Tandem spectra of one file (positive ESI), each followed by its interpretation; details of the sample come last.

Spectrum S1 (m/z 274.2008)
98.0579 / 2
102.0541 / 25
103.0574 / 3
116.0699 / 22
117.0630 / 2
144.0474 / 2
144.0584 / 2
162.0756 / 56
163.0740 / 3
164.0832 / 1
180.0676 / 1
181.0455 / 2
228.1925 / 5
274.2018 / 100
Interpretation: Ion C14H28NO4+, likely [M+H]+ of C14H27NO4; structure open. Class: Carboxylic acids and derivatives. A better scan would help confirm this. tR 2.7 min.
Peak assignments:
m/z 102.0541 C4H8NO2+
m/z 116.0699 C5H10NO2+
m/z 162.0756 C6H12NO4+
m/z 274.2018 precursor

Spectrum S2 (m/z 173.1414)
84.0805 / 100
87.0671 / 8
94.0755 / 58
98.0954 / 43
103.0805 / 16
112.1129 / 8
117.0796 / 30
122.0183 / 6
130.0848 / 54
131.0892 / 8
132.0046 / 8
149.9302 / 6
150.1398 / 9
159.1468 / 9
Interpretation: Losses from the precursor: C4H8 to 117.0796. Low-mass fragments fit 84.0805 C5H10N+. tR 2.5 min.

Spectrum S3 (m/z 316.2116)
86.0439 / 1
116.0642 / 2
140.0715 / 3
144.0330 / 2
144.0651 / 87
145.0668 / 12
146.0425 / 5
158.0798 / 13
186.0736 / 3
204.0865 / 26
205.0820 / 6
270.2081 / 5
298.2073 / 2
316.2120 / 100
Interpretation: The ion is C16H30NO5+. A better scan would help confirm this. tR 2.6 min.
Peak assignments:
m/z 144.0651 C6H10NO3+
m/z 158.0798 C7H12NO3+
m/z 204.0865 C8H14NO5+
m/z 316.2120 precursor

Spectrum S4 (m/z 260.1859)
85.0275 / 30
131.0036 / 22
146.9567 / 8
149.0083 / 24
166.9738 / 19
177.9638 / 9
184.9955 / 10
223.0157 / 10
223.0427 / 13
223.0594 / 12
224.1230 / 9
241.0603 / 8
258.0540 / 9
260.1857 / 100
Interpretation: The ion is C13H26NO4+. A better scan would help confirm this. tR 2.2 min.

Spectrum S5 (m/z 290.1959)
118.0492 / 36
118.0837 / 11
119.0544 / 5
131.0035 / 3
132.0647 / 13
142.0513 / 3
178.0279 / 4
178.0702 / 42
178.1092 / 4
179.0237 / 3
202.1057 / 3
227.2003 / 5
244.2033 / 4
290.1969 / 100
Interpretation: Ion C14H28NO5+, likely [M+H]+ of C14H27NO5; structure open. tR 2.6 min.
Peak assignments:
m/z 118.0492 C4H8NO3+
m/z 132.0647 C5H10NO3+
m/z 178.0702 C6H12NO5+
m/z 290.1969 precursor

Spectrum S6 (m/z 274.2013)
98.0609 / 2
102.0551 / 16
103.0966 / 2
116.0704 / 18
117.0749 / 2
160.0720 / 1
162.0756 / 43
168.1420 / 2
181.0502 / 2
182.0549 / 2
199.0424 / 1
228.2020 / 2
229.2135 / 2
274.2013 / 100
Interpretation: Ion C14H28NO4+, likely [M+H]+ of C14H27NO4; structure open. A better scan would help confirm this. tR 2.7 min.
Peak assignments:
m/z 102.0551 C4H8NO2+
m/z 116.0704 C5H10NO2+
m/z 162.0756 C6H12NO4+
m/z 274.2013 precursor

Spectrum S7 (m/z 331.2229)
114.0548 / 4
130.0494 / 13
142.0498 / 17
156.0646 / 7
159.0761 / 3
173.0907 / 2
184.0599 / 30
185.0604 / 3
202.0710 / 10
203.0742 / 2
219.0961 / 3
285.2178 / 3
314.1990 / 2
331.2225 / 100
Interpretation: Ion C16H31N2O5+, likely [M+H]+ of C16H30N2O5; structure open. Class: Carboxylic acids and derivatives. tR 2.6 min.
Peak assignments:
m/z 114.0548 C5H8NO2+
m/z 130.0494 C5H8NO3+
m/z 142.0498 C6H8NO3+
m/z 156.0646 C7H10NO3+
m/z 159.0761 C6H11N2O3+
m/z 173.0907 C7H13N2O3+
m/z 202.0710 C8H12NO5+
m/z 219.0961 C8H15N2O5+
m/z 331.2225 precursor
Possible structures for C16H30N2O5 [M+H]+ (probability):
CCCCC(CC)COC(=O)CCNC(CCC(N)=O)C(=O)O (in silico): 0.10
CCCCCCCCOC(=O)CCNC(CCC(N)=O)C(=O)O (in silico): 0.03
something else: 0.87

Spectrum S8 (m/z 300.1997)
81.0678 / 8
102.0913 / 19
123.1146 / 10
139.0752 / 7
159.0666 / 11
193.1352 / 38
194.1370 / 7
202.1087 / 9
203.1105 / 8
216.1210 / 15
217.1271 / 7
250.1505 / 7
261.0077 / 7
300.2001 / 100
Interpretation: Low-mass fragments fit 139.0752 C8H11O2+, 102.0913 C5H12NO+. tR 2.1 min.

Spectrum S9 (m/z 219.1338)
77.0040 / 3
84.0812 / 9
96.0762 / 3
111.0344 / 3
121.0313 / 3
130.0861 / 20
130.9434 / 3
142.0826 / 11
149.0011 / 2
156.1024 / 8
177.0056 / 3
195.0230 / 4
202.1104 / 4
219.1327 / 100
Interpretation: Ion C9H19N2O4+, likely [M+H]+ of C9H18N2O4; structure open. tR 2.5 min.

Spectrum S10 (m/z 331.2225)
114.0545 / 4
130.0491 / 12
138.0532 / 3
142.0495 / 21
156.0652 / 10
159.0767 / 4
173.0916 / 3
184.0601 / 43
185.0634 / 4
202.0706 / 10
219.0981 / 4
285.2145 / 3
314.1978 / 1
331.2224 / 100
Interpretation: Tentative composition C16H31N2O5+. Another ion of the same compound would help confirm this. tR 2.6 min.
Peak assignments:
m/z 114.0545 C5H8NO2+
m/z 130.0491 C5H8NO3+
m/z 142.0495 C6H8NO3+
m/z 156.0652 C7H10NO3+
m/z 159.0767 C6H11N2O3+
m/z 173.0916 C7H13N2O3+
m/z 202.0706 C8H12NO5+
m/z 331.2224 precursor

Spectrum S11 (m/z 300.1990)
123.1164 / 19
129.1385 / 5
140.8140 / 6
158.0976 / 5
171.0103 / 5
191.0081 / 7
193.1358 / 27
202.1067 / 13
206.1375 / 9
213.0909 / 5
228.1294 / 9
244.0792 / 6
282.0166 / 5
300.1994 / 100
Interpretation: Low-mass fragments fit 129.1385 C7H17N2+, 123.1164 C9H15+. tR 2.1 min.

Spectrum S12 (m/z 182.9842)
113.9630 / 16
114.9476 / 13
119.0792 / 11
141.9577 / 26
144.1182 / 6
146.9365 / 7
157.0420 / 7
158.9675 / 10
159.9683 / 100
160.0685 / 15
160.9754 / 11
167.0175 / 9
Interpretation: Likely inorganic or metal-containing ion. tR 2.1 min.

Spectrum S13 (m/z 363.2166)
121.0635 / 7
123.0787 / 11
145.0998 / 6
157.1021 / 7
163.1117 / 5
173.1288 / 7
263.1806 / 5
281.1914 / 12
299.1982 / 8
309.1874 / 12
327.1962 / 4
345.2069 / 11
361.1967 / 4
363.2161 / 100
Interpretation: Ion C21H31O5+, likely [M+H]+ of C21H30O5; structure open. tR 2.7 min.

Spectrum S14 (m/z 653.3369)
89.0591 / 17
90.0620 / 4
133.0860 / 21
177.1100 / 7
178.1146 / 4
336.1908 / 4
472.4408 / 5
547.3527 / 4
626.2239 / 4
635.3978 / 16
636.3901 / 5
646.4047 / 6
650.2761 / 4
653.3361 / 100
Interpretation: Low-mass fragments fit 133.0860 C6H13O3+, 89.0591 C4H9O2+. tR 2.3 min.

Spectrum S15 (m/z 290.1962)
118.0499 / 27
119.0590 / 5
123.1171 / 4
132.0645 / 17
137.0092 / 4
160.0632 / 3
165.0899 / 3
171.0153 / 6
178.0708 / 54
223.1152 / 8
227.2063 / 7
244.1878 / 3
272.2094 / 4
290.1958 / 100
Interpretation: Ion C14H28NO5+, likely [M+H]+ of C14H27NO5; structure open. Class: Carboxylic acids and derivatives. tR 2.7 min.
Peak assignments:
m/z 118.0499 C4H8NO3+
m/z 123.1171 C9H15+
m/z 132.0645 C5H10NO3+
m/z 178.0708 C6H12NO5+
m/z 290.1958 precursor

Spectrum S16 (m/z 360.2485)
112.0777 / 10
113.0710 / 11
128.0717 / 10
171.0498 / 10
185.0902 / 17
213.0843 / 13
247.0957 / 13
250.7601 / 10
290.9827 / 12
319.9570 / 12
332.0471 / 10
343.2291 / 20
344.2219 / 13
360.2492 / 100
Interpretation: Tentative composition C17H34N3O5+. A better scan would help confirm this. tR 2.6 min.

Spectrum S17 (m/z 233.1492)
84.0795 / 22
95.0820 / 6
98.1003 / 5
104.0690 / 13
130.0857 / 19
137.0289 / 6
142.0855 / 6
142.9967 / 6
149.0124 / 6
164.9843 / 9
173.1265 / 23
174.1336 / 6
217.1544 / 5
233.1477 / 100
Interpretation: The ion is C10H21N2O4+. A better scan would help confirm this. tR 2.5 min.

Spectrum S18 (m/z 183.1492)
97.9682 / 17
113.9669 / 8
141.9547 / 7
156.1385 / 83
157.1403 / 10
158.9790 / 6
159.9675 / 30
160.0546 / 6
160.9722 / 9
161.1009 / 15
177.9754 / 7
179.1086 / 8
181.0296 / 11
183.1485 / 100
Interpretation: The ion is C10H19N2O+. A better scan would help confirm this. tR 2.5 min.

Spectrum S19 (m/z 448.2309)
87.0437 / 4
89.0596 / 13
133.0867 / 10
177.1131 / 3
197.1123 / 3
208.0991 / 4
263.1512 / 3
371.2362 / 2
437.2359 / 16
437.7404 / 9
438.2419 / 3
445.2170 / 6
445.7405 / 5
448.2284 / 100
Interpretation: Low-mass fragments fit 89.0596 C4H9O2+, 87.0437 C4H7O2+. tR 2.3 min.

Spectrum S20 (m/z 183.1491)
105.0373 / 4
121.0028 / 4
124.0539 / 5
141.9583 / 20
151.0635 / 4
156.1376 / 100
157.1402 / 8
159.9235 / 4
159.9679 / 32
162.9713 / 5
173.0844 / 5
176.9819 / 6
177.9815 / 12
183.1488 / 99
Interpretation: Ion C10H19N2O+, likely [M+H]+ of C10H18N2O; structure open. A better scan would help confirm this. tR 2.6 min.
Peak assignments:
m/z 156.1376 C9H18NO+ (loss of HCN)
m/z 183.1488 precursor

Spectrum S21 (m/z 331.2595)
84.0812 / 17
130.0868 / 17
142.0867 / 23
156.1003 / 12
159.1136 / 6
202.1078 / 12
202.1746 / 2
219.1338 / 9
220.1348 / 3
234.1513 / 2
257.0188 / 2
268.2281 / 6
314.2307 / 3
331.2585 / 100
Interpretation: Ion C17H35N2O4+, likely [M+H]+ of C17H34N2O4; structure open. A better scan would help confirm this. tR 2.5 min.
Peak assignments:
m/z 84.0812 C5H10N+
m/z 130.0868 C6H12NO2+
m/z 142.0867 C7H12NO2+
m/z 202.1078 C9H16NO4+
m/z 219.1338 C9H19N2O4+
m/z 331.2585 precursor

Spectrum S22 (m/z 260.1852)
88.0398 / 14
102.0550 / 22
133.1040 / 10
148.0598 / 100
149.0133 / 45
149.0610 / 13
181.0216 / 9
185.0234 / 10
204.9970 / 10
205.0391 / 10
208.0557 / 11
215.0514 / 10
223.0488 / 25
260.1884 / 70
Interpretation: Low-mass fragments fit 148.0598 C5H10NO4+, 102.0550 C4H8NO2+. tR 2.7 min.

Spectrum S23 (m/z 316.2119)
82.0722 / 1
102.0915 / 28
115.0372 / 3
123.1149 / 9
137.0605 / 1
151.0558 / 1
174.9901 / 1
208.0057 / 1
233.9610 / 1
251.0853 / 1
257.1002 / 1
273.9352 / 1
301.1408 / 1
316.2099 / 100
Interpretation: Ion C16H30NO5+, likely [M+H]+ of C16H29NO5; structure open. A better scan would help confirm this. tR 2.0 min.
Peak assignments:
m/z 102.0915 C5H12NO+
m/z 316.2099 precursor
Possible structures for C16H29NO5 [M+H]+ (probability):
COC(=O)CCC(=O)OCCN1C(C)(C)CC(O)CC1(C)C: 0.31
C=C(CC(=O)OC)OOCCN1C(C)(C)CC(O)CC1(C)C: 0.19
something else: 0.50

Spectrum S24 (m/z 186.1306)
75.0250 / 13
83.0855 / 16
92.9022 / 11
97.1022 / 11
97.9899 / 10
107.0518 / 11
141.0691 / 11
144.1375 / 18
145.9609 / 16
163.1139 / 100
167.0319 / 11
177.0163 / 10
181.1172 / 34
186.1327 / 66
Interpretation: Low-mass fragments fit 83.0855 C6H11+. tR 2.6 min.

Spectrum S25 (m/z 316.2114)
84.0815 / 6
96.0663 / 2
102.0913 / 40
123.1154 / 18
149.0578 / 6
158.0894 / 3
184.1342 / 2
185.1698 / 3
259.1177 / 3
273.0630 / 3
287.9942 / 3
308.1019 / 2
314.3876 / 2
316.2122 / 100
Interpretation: Ion C16H30NO5+, likely [M+H]+ of C16H29NO5; structure open. A better scan would help confirm this. tR 2.0 min.
Peak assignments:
m/z 84.0815 C5H10N+
m/z 102.0913 C5H12NO+
m/z 316.2122 precursor
Possible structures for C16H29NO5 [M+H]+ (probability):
COC(=O)CCC(=O)OCCN1C(C)(C)CC(O)CC1(C)C: 0.31
C=C(CC(=O)OC)OOCCN1C(C)(C)CC(O)CC1(C)C: 0.19
something else: 0.50

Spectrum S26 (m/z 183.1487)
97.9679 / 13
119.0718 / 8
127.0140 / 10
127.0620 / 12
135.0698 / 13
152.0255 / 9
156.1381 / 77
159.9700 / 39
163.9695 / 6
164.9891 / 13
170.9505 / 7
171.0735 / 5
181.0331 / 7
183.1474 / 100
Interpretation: Tentative composition C10H19N2O+. tR 2.6 min.

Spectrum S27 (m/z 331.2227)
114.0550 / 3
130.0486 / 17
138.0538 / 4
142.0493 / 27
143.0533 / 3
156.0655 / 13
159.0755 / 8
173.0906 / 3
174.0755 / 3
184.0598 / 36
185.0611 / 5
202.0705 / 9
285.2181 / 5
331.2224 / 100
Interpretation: Tentative composition C16H31N2O5+. Another ion of the same compound would help confirm this. tR 2.7 min.
Peak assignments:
m/z 114.0550 C5H8NO2+
m/z 130.0486 C5H8NO3+
m/z 138.0538 C7H8NO2+
m/z 142.0493 C6H8NO3+
m/z 156.0655 C7H10NO3+
m/z 159.0755 C6H11N2O3+
m/z 173.0906 C7H13N2O3+
m/z 174.0755 C7H12NO4+
m/z 202.0705 C8H12NO5+
m/z 331.2224 precursor

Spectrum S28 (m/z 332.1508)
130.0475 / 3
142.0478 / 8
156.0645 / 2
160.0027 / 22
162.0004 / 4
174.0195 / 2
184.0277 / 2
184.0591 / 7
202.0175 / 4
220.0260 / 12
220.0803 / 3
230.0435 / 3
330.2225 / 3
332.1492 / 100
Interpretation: Unassigned. tR 2.7 min.

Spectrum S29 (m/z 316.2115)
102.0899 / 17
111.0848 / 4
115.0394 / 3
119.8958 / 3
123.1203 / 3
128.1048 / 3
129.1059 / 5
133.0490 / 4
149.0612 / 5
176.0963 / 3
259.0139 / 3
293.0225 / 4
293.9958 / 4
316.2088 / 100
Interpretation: Low-mass fragments fit 133.0490 C5H9O4+. tR 2.0 min.

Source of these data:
Sample origin: Mus musculus
Instrument: maXis
Health: autism spectrum disorder model
Project: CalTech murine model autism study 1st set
